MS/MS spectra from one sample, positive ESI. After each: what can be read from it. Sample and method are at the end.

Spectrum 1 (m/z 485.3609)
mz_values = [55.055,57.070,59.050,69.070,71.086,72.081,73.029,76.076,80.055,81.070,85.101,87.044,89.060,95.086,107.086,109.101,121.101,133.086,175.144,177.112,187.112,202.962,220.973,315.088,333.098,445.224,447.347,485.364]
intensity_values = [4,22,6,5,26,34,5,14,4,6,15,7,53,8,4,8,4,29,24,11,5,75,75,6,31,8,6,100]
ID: Tentative composition C31H49O4+. This scan alone may not settle the call. Retention time: 324 s.

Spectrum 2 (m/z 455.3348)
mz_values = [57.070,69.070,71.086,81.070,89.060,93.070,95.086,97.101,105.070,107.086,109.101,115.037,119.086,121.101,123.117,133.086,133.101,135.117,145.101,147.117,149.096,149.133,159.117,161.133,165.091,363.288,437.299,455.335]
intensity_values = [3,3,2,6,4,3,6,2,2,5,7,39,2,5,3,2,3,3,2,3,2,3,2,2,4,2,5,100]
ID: Tentative composition C24H48NaO6+. This scan alone may not settle the call. Retention time: 327 s.
Assigned peaks: m/z 57.070 C4H9+; m/z 69.070 C5H9+; m/z 71.086 C5H11+; m/z 81.070 C6H9+; m/z 93.070 C7H9+; m/z 95.086 C7H11+; m/z 97.101 C7H13+; m/z 105.070 C8H9+; m/z 107.086 C8H11+; m/z 109.101 C8H13+; m/z 115.037 C3H8NaO3+; m/z 119.086 C9H11+; m/z 123.117 C9H15+; m/z 133.101 C10H13+; m/z 135.117 C10H15+; m/z 145.101 C11H13+; m/z 147.117 C11H15+; m/z 149.096 C10H13O+; m/z 149.133 C11H17+; m/z 159.117 C12H15+; m/z 161.133 C12H17+; m/z 165.091 C10H13O2+; m/z 455.335 C24H48NaO6+ (precursor)

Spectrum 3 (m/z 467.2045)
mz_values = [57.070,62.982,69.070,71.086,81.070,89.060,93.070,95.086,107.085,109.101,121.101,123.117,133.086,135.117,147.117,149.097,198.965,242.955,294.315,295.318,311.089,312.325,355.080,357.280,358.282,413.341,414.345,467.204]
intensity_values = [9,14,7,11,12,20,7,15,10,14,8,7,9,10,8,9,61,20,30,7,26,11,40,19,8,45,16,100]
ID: Tentative composition C25H32NaO7+. This ion alone may not settle the call. Retention time: 325 s.
Assigned peaks: m/z 57.070 C4H9+; m/z 69.070 C5H9+; m/z 71.086 C5H11+; m/z 81.070 C6H9+; m/z 93.070 C7H9+; m/z 95.086 C7H11+; m/z 107.085 C8H11+; m/z 109.101 C8H13+; m/z 123.117 C9H15+; m/z 135.117 C10H15+; m/z 147.117 C11H15+; m/z 149.097 C10H13O+; m/z 355.080 C17H16NaO7+ (C8H16 lost); m/z 467.204 C25H32NaO7+ (precursor)

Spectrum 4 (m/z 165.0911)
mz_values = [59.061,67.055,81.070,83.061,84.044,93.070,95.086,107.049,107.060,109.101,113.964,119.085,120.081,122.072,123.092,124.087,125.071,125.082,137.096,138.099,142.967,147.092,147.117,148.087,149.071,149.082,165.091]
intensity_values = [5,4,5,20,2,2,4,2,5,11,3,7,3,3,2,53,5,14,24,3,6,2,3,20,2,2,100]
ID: Likely formula C10H12O2 ([M+H]+, ion C10H13O2+). Retention time: 327 s.

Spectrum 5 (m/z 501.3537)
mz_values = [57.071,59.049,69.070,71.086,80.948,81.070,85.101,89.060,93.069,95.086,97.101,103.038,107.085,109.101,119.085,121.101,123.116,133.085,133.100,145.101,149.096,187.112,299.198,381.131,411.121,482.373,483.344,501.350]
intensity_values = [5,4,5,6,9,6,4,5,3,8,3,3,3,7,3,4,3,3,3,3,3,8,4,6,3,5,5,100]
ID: Precursor loses H2O to 483.344. Small ions: 145.101 C11H13+, 119.085 C9H11+, 109.101 C8H13+, 107.085 C8H11+, 103.038 C4H7O3+, 97.101 C7H13+, 95.086 C7H11+, 93.069 C7H9+, 89.060 C4H9O2+, 85.101 C6H13+, 81.070 C6H9+, 71.086 C5H11+, 69.070 C5H9+, 59.049 C3H7O+, 57.071 C4H9+. Often a marker: 89.060 (polyethylene glycol unit); isomers are possible. Retention time: 328 s.

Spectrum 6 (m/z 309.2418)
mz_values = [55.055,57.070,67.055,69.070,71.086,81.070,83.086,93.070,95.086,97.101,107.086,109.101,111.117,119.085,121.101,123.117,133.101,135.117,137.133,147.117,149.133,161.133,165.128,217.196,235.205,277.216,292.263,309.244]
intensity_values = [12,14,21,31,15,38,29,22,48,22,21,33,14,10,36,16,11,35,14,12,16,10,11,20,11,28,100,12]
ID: Composition C19H33O3+; not identified further. Retention time: 327 s.
Assigned peaks: m/z 55.055 C4H7+; m/z 57.070 C4H9+; m/z 67.055 C5H7+; m/z 69.070 C5H9+; m/z 71.086 C5H11+; m/z 81.070 C6H9+; m/z 83.086 C6H11+; m/z 93.070 C7H9+; m/z 95.086 C7H11+; m/z 97.101 C7H13+; m/z 107.086 C8H11+; m/z 109.101 C8H13+; m/z 111.117 C8H15+ (C11H18O3 lost); m/z 119.085 C9H11+ (C10H22O3 lost); m/z 123.117 C9H15+ (C10H18O3 lost); m/z 133.101 C10H13+ (C9H20O3 lost); m/z 135.117 C10H15+ (C9H18O3 lost); m/z 137.133 C10H17+ (C9H16O3 lost); m/z 147.117 C11H15+ (C8H18O3 lost); m/z 149.133 C11H17+ (C8H16O3 lost); m/z 161.133 C12H17+ (C7H16O3 lost); m/z 165.128 C11H17O+ (C8H16O2 lost); m/z 217.196 C16H25+ (C3H8O3 lost); m/z 235.205 C16H27O+ (C3H6O2 lost); m/z 277.216 C18H29O2+ (CH4O lost); m/z 309.244 C19H33O3+ (precursor)

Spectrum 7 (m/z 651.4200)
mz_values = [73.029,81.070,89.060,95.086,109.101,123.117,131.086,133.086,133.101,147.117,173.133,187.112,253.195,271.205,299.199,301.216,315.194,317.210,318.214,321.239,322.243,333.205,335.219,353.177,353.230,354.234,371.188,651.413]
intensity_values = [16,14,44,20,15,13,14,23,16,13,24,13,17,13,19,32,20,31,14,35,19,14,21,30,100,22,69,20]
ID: Small ions: 173.133 C13H17+, 147.117 C11H15+, 133.101 C10H13+, 131.086 C10H11+, 123.117 C9H15+, 109.101 C8H13+, 95.086 C7H11+, 89.060 C4H9O2+, 81.070 C6H9+, 73.029 C3H5O2+. Often a marker: 89.060 (polyethylene glycol unit); isomers are possible. Retention time: 327 s.

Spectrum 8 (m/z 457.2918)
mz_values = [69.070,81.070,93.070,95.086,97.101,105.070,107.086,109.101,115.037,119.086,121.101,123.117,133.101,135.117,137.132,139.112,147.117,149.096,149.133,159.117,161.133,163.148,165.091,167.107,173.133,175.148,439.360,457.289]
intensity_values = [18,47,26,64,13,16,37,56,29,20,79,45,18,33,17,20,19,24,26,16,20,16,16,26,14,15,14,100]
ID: Small ions: 173.133 C13H17+, 163.148 C12H19+, 161.133 C12H17+, 159.117 C12H15+, 149.133 C11H17+, 147.117 C11H15+, 137.132 C10H17+, 135.117 C10H15+, 133.101 C10H13+, 123.117 C9H15+, 119.086 C9H11+, 109.101 C8H13+, 107.086 C8H11+, 105.070 C8H9+, 97.101 C7H13+, 95.086 C7H11+, 93.070 C7H9+, 81.070 C6H9+, 69.070 C5H9+. Formula candidates: C28H41O5+, score 0.09. Retention time: 325 s.

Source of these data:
Organism: Rattus norvegicus
Acquired on: Q Exactive
Study design: Fecal metabolomics of male Sprague Dawley rats fed a control diet or a prebiotic diet (galactooligosaccharides and polydextrose) over several weeks. Samples were collected at two research sites, alongside environmental and blank controls.
Material: feces
Project: ONR RatStudy
